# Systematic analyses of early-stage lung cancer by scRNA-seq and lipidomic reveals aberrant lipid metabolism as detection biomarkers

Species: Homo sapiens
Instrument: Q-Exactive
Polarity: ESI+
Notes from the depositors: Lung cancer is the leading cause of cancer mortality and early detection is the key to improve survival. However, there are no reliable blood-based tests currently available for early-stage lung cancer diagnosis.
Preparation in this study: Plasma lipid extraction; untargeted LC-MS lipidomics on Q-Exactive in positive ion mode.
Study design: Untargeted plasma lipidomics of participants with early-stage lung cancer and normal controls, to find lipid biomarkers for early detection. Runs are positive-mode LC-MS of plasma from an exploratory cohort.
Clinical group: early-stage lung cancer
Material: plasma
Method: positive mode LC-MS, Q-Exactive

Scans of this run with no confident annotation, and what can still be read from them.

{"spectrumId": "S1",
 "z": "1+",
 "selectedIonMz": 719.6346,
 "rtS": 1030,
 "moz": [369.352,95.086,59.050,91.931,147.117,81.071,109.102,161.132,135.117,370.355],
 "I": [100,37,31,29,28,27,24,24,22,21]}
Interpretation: [M+H]+ of C49H82O3; a weak lead is CCCCCc1oc(CCCCCCCCCCC(=O)OC2CCC3(C)C(=CCC4C3CCC3(C)C(C(C)CCCC(C)C)CCC43)C2)c(C)c1C or something close to it. Likely class: Steroids and steroid derivatives.
Chance of each structure for C49H82O3 [M+H]+: CCCCCc1oc(CCCCCCCCCCC(=O)OC2CCC3(C)C(=CCC4C3CCC3(C)C(C(C)CCCC(C)C)CCC43)C2)c(C)c1C: 22%; CCCc1oc(CCCCCCCCCCCCC(=O)OC2CCC3(C)C(=CCC4C3CCC3(C)C(C(C)CCCC(C)C)CCC43)C2)c(C)c1C: 11%; none of these: 67%
Peak assignments: 369.352 C27H45+; 161.132 C12H17+; 147.117 C11H15+; 135.117 C10H15+; 109.102 C8H13+; 95.086 C7H11+; 81.071 C6H9+; 59.050 C3H7O+

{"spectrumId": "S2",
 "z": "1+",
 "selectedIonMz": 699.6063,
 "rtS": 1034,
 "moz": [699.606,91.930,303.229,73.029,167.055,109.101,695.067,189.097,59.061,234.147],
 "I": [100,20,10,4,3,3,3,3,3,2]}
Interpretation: Composition C47H80NaO2+; not identified further. This scan alone may not settle the call.

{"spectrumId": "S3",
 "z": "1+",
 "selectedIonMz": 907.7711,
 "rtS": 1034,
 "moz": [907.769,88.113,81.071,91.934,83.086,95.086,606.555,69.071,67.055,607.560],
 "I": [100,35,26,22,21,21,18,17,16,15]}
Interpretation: Best ion formula, uncertain: C57H104NaO6+.
Peak assignments: 907.769 C57H104NaO6+ (precursor); 95.086 C7H11+; 83.086 C6H11+; 81.071 C6H9+; 69.071 C5H9+; 67.055 C5H7+

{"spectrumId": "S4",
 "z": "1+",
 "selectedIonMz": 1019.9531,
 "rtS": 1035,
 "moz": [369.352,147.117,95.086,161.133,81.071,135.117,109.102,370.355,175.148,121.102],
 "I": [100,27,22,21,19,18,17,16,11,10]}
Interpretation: Low-mass fragments fit 135.117 C10H15+, 121.102 C9H13+, 109.102 C8H13+, 95.086 C7H11+, 81.071 C6H9+. No formula scored well. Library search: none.

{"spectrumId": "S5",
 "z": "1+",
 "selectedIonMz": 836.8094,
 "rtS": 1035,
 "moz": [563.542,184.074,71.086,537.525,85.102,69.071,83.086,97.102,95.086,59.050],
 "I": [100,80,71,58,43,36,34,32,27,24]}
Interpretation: Low-mass fragments fit 97.102 C7H13+, 95.086 C7H11+, 85.102 C6H13+, 83.086 C6H11+, 71.086 C5H11+, 69.071 C5H9+, 59.050 C3H7O+. No formula scored well. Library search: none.

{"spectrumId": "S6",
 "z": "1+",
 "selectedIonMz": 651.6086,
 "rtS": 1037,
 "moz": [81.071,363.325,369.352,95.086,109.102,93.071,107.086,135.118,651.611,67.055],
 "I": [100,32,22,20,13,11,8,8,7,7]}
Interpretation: A weak lead: CE 18:1, C45H78O2, [M+H]+.
Peak assignments: 651.611 C45H79O2+ (precursor); 369.352 C27H45+; 363.325 C24H43O2+; 135.118 C10H15+; 109.102 C8H13+; 107.086 C8H11+; 95.086 C7H11+; 93.071 C7H9+; 81.071 C6H9+; 67.055 C5H7+

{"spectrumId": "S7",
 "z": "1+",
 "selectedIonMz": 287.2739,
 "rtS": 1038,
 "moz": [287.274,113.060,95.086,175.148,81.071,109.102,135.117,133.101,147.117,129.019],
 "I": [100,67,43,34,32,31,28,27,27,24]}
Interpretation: Composition C21H35+; not identified further.
Peak assignments: 287.274 C21H35+ (precursor); 175.148 C13H19+; 147.117 C11H15+; 135.117 C10H15+; 133.101 C10H13+; 109.102 C8H13+; 95.086 C7H11+; 81.071 C6H9+

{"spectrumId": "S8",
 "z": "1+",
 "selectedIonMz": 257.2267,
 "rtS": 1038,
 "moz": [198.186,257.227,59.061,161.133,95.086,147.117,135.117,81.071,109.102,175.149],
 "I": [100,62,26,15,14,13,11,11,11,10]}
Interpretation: Composition C19H29+; not identified further.

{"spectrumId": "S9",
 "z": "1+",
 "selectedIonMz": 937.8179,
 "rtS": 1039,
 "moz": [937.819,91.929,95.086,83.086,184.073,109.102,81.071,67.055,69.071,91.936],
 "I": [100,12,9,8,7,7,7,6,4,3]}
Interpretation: Low-mass fragments fit 109.102 C8H13+, 95.086 C7H11+, 83.086 C6H11+, 81.071 C6H9+, 69.071 C5H9+, 67.055 C5H7+. No formula scored well. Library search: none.

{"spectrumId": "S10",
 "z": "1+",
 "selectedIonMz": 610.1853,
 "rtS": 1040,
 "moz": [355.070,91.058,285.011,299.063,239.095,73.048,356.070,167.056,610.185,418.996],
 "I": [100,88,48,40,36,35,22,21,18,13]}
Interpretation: Likely siloxane background ion.

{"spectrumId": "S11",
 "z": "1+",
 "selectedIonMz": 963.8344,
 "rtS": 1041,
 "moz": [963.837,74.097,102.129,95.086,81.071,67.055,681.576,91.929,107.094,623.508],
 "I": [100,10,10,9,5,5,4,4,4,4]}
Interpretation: Best ion formula, uncertain: C61H112NaO6+.

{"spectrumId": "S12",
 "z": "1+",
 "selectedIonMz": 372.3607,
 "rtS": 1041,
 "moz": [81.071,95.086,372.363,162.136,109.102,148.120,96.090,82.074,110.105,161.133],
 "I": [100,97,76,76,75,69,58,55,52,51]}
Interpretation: Low-mass fragments fit 161.133 C12H17+, 109.102 C8H13+, 95.086 C7H11+, 81.071 C6H9+. No formula scored well. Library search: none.

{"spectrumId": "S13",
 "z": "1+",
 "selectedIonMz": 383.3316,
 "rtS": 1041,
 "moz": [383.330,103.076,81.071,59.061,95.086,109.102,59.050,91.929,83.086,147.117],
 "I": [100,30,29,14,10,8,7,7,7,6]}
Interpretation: Composition C27H43O+; not identified further. This scan alone may not settle the call.
Peak assignments: 383.330 C27H43O+ (precursor); 147.117 C11H15+; 109.102 C8H13+; 95.086 C7H11+; 83.086 C6H11+; 81.071 C6H9+; 59.050 C3H7O+

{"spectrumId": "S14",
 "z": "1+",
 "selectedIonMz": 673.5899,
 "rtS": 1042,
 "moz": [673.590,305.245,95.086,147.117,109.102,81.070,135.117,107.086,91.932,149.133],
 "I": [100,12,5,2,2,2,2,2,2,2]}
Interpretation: C45H78NaO2+; most likely C45H78O2 as [M+Na]+. No structure assigned. Likely class: Steroids and steroid derivatives. This scan alone may not settle the call.
Peak assignments: 673.590 C45H78NaO2+ (precursor); 305.245 C18H34NaO2+; 149.133 C11H17+; 147.117 C11H15+; 135.117 C10H15+; 109.102 C8H13+; 107.086 C8H11+; 95.086 C7H11+; 81.070 C6H9+

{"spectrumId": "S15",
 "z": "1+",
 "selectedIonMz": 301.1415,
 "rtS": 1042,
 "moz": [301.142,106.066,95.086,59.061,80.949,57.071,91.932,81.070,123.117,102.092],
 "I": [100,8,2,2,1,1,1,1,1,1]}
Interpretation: Best ion formula, uncertain: C16H22NaO4+. This scan alone may not settle the call.

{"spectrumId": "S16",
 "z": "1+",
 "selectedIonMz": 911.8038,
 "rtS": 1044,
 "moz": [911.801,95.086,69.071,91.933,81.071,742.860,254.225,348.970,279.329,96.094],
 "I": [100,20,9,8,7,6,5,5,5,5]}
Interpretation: C57H108NaO6+; most likely C57H108O6 as [M+Na]+. No structure assigned. Likely class: Glycerolipids. This scan alone may not settle the call.
Peak assignments: 911.801 C57H108NaO6+ (precursor); 95.086 C7H11+; 81.071 C6H9+; 69.071 C5H9+

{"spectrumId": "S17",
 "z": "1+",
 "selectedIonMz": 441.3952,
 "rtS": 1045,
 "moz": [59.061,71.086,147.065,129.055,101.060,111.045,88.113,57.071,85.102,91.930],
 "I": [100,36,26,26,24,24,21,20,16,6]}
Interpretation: C27H53O4+; most likely C27H52O4 as [M+H]+. No structure assigned. Likely class: Fatty Acyls.
Chance of each structure for C27H52O4 [M+H]+: CCCCCCCCCCCCCOC(=O)CCCCC(=O)OCCCCCCCC (in silico): 14%; none of these: 86%
Peak assignments: 147.065 C6H11O4+; 129.055 C6H9O3+; 111.045 C6H7O2+; 101.060 C5H9O2+; 85.102 C6H13+; 71.086 C5H11+; 57.071 C4H9+

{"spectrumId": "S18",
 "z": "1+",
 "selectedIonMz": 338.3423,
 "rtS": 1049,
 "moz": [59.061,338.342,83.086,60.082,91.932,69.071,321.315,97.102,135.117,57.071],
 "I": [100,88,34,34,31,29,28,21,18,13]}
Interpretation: C22H44NO+; most likely C22H43NO as [M+H]+. No structure assigned.
Peak assignments: 338.342 C22H44NO+ (precursor); 321.315 C22H41O+; 135.117 C10H15+; 97.102 C7H13+; 83.086 C6H11+; 69.071 C5H9+; 60.082 C3H10N+; 57.071 C4H9+

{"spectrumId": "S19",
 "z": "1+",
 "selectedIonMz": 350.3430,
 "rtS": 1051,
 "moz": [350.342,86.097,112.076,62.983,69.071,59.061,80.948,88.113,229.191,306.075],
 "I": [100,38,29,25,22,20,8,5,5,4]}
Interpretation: C23H44NO+; most likely C23H43NO as [M+H]+. No structure assigned. Likely class: Piperidines.
Peak assignments: 350.342 C23H44NO+ (precursor); 112.076 C6H10NO+; 88.113 C5H14N+; 86.097 C5H12N+; 69.071 C5H9+

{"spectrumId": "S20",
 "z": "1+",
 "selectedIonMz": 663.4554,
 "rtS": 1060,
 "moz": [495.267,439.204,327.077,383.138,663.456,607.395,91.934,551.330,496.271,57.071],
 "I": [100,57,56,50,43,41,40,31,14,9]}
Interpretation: [M+H]+ of C42H63O4P; probably Tris(2,4-di-tert-butylphenyl)phosphate, CC(C)(C)c1ccc(OP(=O)(Oc2ccc(C(C)(C)C)cc2C(C)(C)C)Oc2ccc(C(C)(C)C)cc2C(C)(C)C)c(C(C)(C)C)c1 or a near isomer. Likely class: Organic phosphoric acids and derivatives.
Chance of each structure for C42H63O4P [M+H]+: Tris(2,4-di-tert-butylphenyl)phosphate, CC(C)(C)c1ccc(OP(=O)(Oc2ccc(C(C)(C)C)cc2C(C)(C)C)Oc2ccc(C(C)(C)C)cc2C(C)(C)C)c(C(C)(C)C)c1: 44%; none of these: 56%
Peak assignments: 663.456 C42H64O4P+ (precursor); 607.395 C38H56O4P+; 551.330 C34H48O4P+; 495.267 C30H40O4P+; 439.204 C26H32O4P+; 327.077 C18H16O4P+; 57.071 C4H9+

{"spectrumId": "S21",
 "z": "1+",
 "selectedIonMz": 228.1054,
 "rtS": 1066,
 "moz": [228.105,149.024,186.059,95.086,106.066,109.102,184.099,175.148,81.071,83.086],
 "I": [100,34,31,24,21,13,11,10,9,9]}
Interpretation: Best ion formula, uncertain: C11H18NO2S+. This spectrum alone may not be enough to confirm it.
Peak assignments: 228.105 C11H18NO2S+ (precursor); 186.059 C8H12NO2S+; 109.102 C8H13+; 106.066 C7H8N+; 95.086 C7H11+; 83.086 C6H11+; 81.071 C6H9+

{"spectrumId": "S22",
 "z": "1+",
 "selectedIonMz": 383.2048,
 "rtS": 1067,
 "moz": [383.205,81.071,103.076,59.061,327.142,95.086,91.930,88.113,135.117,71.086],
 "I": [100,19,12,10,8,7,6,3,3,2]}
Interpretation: Likely Tributyl citrate, CCCCOC(=O)CC(O)(CC(=O)OCCCC)C(=O)OCCCC (C18H32O7, [M+Na]+).
Chance of each structure for C18H32O7 [M+Na]+: Tributyl citrate, CCCCOC(=O)CC(O)(CC(=O)OCCCC)C(=O)OCCCC: 78%; none of these: 22%
Peak assignments: 383.205 C18H32NaO7+ (precursor); 327.142 C14H24NaO7+; 135.117 C10H15+; 103.076 C5H11O2+; 95.086 C7H11+; 81.071 C6H9+; 71.086 C5H11+

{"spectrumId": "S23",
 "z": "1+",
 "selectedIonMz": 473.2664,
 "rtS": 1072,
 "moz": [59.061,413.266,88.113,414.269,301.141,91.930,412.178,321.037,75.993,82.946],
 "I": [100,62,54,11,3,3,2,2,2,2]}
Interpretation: Low-mass fragments fit 88.113 C5H14N+, 59.061 C2H7N2+. Tentative formulas, best first: C26H37N2O6+ (score 0.08, explains 72%). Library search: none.

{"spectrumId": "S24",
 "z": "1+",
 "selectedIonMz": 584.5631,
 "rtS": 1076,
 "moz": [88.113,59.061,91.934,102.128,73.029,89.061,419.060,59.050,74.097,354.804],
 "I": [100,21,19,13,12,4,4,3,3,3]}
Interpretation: Low-mass fragments fit 102.128 C6H16N+, 88.113 C5H14N+, 73.029 C3H5O2+. Tentative formulas, best first: C36H74NO4+ (score 0.74, explains 56%). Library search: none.

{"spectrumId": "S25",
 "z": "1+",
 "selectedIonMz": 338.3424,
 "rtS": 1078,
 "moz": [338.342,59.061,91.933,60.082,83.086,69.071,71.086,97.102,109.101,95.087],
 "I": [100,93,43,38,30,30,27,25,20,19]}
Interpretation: C22H44NO+; most likely C22H43NO as [M+H]+. No structure assigned.
Peak assignments: 338.342 C22H44NO+ (precursor); 109.101 C8H13+; 97.102 C7H13+; 95.087 C7H11+; 83.086 C6H11+; 71.086 C5H11+; 69.071 C5H9+; 60.082 C3H10N+

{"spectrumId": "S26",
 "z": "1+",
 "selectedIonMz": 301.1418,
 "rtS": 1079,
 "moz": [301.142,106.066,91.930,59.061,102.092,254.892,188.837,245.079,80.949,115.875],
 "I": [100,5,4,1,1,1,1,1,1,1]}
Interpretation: Neutral losses: C4H8 to 245.079. Low-mass fragments fit 106.066 C7H8N+, 59.061 C2H7N2+. No formula scored well. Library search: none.

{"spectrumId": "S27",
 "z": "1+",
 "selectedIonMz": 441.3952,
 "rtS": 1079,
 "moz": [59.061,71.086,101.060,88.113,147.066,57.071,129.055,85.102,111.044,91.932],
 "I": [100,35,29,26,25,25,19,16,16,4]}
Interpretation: C27H53O4+; most likely C27H52O4 as [M+H]+. No structure assigned. Likely class: Fatty Acyls.
Chance of each structure for C27H52O4 [M+H]+: CCCCCCCCCCCCCOC(=O)CCCCC(=O)OCCCCCCCC (in silico): 14%; none of these: 86%
Peak assignments: 147.066 C6H11O4+; 129.055 C6H9O3+; 111.044 C6H7O2+; 101.060 C5H9O2+; 85.102 C6H13+; 71.086 C5H11+; 57.071 C4H9+

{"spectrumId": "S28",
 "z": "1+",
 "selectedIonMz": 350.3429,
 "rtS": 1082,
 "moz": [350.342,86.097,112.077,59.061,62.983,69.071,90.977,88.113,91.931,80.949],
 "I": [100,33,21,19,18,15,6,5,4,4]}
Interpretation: C23H44NO+; most likely C23H43NO as [M+H]+. No structure assigned. Likely class: Piperidines.
Peak assignments: 350.342 C23H44NO+ (precursor); 112.077 C6H10NO+; 88.113 C5H14N+; 86.097 C5H12N+; 69.071 C5H9+

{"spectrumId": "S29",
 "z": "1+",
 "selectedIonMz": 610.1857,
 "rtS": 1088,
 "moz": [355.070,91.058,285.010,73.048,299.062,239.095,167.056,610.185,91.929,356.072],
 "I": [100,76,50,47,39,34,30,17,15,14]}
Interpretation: Likely siloxane background ion.

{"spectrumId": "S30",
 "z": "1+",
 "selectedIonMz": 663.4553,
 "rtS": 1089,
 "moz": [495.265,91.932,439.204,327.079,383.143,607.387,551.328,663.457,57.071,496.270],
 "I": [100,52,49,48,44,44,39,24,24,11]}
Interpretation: [M+H]+ of C42H63O4P; probably Tris(2,4-di-tert-butylphenyl)phosphate, CC(C)(C)c1ccc(OP(=O)(Oc2ccc(C(C)(C)C)cc2C(C)(C)C)Oc2ccc(C(C)(C)C)cc2C(C)(C)C)c(C(C)(C)C)c1 or a near isomer. Likely class: Organic phosphoric acids and derivatives.
Chance of each structure for C42H63O4P [M+H]+: Tris(2,4-di-tert-butylphenyl)phosphate, CC(C)(C)c1ccc(OP(=O)(Oc2ccc(C(C)(C)C)cc2C(C)(C)C)Oc2ccc(C(C)(C)C)cc2C(C)(C)C)c(C(C)(C)C)c1: 43%; none of these: 57%
Peak assignments: 663.457 C42H64O4P+ (precursor); 551.328 C34H48O4P+; 495.265 C30H40O4P+; 439.204 C26H32O4P+; 383.143 C22H24O4P+; 327.079 C18H16O4P+; 57.071 C4H9+

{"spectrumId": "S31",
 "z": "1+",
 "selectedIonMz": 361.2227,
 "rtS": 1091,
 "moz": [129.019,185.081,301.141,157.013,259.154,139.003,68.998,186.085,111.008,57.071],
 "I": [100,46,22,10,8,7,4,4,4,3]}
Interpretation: [M+H]+ of C18H32O7; probably Tributyl citrate, CCCCOC(=O)CC(O)(CC(=O)OCCCC)C(=O)OCCCC or a near isomer. Likely class: Carboxylic acids and derivatives.
Chance of each structure for C18H32O7 [M+H]+: Tributyl citrate, CCCCOC(=O)CC(O)(CC(=O)OCCCC)C(=O)OCCCC: 40%; tris(2-methylpropyl) 2-hydroxypropane-1,2,3-tricarboxylate, CC(C)COC(=O)CC(O)(CC(=O)OCC(C)C)C(=O)OCC(C)C: 5%; none of these: 55%
Peak assignments: 259.154 C13H23O5+; 185.081 C9H13O4+; 157.013 C6H5O5+; 129.019 C5H5O4+

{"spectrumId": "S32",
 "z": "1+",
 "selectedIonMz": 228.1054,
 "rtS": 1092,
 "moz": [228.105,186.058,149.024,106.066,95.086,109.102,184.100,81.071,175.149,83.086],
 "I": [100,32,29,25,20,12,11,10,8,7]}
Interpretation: Best ion formula, uncertain: C11H18NO2S+. This spectrum alone may not be enough to confirm it.
Peak assignments: 228.105 C11H18NO2S+ (precursor); 186.058 C8H12NO2S+; 109.102 C8H13+; 106.066 C7H8N+; 95.086 C7H11+; 83.086 C6H11+; 81.071 C6H9+

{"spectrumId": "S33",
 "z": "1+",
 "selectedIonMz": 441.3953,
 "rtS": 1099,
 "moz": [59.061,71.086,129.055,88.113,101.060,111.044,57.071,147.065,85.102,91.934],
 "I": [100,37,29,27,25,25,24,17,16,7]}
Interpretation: C27H53O4+; most likely C27H52O4 as [M+H]+. No structure assigned. Likely class: Fatty Acyls.
Chance of each structure for C27H52O4 [M+H]+: CCCCCCCCCCCCCOC(=O)CCCCC(=O)OCCCCCCCC (in silico): 14%; none of these: 86%
Peak assignments: 147.065 C6H11O4+; 129.055 C6H9O3+; 111.044 C6H7O2+; 101.060 C5H9O2+; 85.102 C6H13+; 71.086 C5H11+; 57.071 C4H9+

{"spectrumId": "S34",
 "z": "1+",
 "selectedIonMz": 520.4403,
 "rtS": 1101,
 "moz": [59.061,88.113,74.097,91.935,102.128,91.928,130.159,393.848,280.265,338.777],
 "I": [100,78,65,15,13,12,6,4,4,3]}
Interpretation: Low-mass fragments fit 130.159 C8H20N+, 102.128 C6H16N+, 88.113 C5H14N+, 74.097 C4H12N+, 59.061 C2H7N2+. No formula scored well. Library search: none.
